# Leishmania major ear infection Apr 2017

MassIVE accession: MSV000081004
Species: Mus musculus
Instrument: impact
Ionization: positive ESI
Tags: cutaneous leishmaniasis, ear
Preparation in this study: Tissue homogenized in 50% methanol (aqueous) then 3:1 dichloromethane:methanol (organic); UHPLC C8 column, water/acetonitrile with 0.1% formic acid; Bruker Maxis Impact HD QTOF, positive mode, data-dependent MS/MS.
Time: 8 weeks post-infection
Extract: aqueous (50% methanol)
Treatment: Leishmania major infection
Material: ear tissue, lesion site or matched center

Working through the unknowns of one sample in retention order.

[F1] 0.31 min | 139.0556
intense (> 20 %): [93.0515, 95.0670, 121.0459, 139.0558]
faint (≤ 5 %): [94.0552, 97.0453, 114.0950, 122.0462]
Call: Precursor loses H2O to 121.0459, CO2 to 95.0670, CH2O2 to 93.0515. No confident formula. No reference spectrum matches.

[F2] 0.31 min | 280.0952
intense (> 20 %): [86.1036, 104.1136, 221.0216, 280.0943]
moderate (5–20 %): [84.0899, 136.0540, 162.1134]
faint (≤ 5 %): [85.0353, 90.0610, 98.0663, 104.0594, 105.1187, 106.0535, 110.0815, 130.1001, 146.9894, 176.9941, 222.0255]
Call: [M+Na]+ of C8H20NO6P, probably Glycero-3-phosphocholine, C[N+](C)(C)CCOP(=O)([O-])OCC(O)CO.

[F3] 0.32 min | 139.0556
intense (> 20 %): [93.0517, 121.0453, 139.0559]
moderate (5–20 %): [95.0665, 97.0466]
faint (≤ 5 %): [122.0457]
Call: Precursor loses H2O to 121.0453, CO2 to 95.0665, CH2O2 to 93.0517. No confident formula. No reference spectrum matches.

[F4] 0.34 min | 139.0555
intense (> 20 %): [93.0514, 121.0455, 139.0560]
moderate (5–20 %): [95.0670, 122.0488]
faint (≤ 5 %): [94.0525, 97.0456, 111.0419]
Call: Precursor loses H2O to 121.0455, CO2 to 95.0670, CH2O2 to 93.0514. No confident formula. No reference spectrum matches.

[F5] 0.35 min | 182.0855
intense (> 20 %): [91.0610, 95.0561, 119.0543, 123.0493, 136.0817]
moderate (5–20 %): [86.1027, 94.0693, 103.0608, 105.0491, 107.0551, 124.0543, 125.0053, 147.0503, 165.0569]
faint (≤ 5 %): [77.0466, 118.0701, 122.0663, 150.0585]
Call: Precursor loses H2O + NH3 to 147.0503, CH2O2 to 136.0817, C2H5NO2 to 107.0551. No confident formula. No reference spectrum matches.

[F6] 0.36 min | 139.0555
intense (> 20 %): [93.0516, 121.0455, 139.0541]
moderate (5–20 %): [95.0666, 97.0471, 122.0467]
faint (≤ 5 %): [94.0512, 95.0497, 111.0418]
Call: Precursor loses H2O to 121.0455, CO2 to 95.0666, CH2O2 to 93.0516. No confident formula. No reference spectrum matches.

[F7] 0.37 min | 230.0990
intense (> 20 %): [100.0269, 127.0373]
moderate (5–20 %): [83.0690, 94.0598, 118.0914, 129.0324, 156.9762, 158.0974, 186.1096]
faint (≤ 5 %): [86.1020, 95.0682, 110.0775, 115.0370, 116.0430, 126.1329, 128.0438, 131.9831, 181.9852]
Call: Precursor loses CO2 to 186.1096. Low-mass fragments fit 158.0974 C11H12N+. No confident formula. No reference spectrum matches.

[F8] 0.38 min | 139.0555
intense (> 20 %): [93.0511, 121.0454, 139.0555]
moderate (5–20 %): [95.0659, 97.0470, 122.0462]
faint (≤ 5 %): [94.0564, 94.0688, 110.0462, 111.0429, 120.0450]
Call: Precursor loses H2O to 121.0454, CO2 to 95.0659, CH2O2 to 93.0511. No confident formula. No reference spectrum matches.

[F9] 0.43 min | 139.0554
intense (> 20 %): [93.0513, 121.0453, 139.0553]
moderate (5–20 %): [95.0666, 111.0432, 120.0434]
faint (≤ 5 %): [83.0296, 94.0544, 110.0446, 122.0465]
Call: Precursor loses H2O to 121.0453, CO2 to 95.0666, CH2O2 to 93.0513. No confident formula. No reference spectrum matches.

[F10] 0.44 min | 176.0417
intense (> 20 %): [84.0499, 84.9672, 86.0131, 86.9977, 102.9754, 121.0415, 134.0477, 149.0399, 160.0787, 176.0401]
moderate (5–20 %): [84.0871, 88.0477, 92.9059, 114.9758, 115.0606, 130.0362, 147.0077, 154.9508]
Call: Precursor loses CH2O2 to 130.0362. No confident formula. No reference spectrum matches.

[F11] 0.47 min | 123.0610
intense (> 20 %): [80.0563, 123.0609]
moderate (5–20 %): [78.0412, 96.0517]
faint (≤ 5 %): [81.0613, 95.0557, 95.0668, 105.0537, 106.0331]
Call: Precursor loses HCN to 96.0517, HNCO to 80.0563. No confident formula. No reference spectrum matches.

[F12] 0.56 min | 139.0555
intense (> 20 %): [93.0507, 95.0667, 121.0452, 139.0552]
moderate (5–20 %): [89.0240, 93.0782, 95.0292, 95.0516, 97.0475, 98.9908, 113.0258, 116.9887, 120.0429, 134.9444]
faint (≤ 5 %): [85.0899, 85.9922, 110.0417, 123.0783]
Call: Precursor loses H2O to 121.0452, CO2 to 95.0667, CH2O2 to 93.0507. No confident formula. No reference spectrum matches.

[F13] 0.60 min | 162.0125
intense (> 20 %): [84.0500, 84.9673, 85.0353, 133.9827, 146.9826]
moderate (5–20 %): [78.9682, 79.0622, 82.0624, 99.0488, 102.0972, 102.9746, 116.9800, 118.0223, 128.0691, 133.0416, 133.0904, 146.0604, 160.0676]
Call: Precursor loses C2H4 to 133.9827, CO2 to 118.0223. No confident formula. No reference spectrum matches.

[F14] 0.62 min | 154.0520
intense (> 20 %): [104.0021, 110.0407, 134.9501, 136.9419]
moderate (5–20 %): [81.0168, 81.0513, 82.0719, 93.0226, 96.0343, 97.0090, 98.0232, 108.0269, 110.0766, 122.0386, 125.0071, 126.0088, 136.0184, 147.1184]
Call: No confident formula. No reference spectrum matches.

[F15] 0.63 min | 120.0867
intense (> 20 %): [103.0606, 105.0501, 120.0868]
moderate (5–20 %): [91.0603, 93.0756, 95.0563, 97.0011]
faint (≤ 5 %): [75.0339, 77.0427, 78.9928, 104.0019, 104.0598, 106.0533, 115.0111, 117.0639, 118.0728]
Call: Precursor loses NH3 to 103.0606, HCN to 93.0756. No confident formula. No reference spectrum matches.

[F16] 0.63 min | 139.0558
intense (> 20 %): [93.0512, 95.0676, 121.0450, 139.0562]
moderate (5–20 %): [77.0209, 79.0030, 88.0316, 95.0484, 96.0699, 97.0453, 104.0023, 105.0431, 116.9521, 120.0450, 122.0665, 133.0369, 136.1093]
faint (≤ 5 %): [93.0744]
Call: Precursor loses H2O to 121.0450, CO2 to 95.0676, CH2O2 to 93.0512. No confident formula. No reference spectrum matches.

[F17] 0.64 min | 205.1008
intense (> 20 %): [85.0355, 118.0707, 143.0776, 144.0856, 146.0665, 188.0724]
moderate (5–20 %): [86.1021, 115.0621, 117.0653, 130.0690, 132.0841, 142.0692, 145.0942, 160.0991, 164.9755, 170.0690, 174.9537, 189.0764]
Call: Precursor loses C2H5NO2 to 130.0690. Low-mass fragments fit 117.0653 C4H9N2O2+. No confident formula. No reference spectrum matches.

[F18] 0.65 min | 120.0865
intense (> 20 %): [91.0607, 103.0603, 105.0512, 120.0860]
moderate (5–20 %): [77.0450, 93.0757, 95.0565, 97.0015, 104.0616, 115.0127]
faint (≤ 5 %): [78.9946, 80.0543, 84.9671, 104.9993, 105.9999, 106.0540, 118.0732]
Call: Precursor loses NH3 to 103.0603, HCN to 93.0757. No confident formula. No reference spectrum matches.

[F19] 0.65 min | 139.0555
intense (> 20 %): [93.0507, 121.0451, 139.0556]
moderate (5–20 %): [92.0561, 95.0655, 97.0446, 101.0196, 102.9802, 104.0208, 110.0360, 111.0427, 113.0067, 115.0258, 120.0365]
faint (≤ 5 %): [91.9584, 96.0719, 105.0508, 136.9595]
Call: Precursor loses H2O to 121.0451, CO2 to 95.0655, CH2O2 to 93.0507. No confident formula. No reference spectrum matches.

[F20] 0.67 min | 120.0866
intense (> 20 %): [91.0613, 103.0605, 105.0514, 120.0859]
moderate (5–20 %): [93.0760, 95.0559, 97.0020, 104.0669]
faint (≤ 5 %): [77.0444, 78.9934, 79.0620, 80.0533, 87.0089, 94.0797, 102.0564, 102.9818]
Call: Precursor loses NH3 to 103.0605, HCN to 93.0760. No confident formula. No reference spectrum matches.

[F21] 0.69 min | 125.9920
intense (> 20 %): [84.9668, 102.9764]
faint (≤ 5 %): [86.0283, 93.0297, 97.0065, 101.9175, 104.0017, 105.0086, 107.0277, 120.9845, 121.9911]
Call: Likely inorganic or metal-containing ion.

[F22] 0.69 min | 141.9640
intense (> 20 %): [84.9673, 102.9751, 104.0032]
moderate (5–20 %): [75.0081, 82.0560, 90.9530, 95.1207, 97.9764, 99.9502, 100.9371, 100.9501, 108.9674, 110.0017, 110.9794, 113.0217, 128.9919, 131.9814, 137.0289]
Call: Likely inorganic or metal-containing ion. This scan alone may not settle the call.

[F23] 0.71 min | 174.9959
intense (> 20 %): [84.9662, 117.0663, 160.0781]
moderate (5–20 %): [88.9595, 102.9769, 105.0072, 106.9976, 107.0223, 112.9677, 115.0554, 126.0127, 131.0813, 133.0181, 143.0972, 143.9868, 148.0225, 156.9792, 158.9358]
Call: No confident formula. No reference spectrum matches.

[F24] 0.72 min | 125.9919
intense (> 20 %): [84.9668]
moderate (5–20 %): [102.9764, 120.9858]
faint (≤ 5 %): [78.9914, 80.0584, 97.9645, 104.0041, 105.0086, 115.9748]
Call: Likely inorganic or metal-containing ion.

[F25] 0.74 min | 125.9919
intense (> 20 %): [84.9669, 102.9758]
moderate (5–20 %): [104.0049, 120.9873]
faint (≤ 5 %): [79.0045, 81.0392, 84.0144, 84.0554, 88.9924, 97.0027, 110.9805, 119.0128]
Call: Likely inorganic or metal-containing ion.
